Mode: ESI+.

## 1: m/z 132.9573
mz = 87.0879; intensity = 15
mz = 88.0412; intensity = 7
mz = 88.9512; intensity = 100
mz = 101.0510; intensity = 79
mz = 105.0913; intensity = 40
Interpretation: Likely inorganic or metal-containing ion. This scan alone may not settle the call. RT 593 s.

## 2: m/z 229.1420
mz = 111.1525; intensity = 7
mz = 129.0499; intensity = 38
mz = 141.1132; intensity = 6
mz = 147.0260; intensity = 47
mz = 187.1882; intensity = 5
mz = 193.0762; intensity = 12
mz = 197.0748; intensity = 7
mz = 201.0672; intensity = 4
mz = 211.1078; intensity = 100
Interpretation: Ion formula probably C12H21O4+. This scan alone may not settle the call. Some main peaks are unassigned, so the spectrum may be mixed. RT 593 s.

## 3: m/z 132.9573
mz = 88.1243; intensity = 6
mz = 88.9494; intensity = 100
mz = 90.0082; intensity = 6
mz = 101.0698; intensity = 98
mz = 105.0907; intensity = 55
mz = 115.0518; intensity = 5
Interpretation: Likely inorganic or metal-containing ion. This scan alone may not settle the call. RT 594 s.

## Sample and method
Organism or sample type: Homo sapiens
Instrument: LTQ Orbitrap Velos (Thermo Scientific)
Run details: material: maternal plasma
Data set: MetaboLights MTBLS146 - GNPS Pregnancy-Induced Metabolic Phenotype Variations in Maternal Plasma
Keywords: Homo sapiens
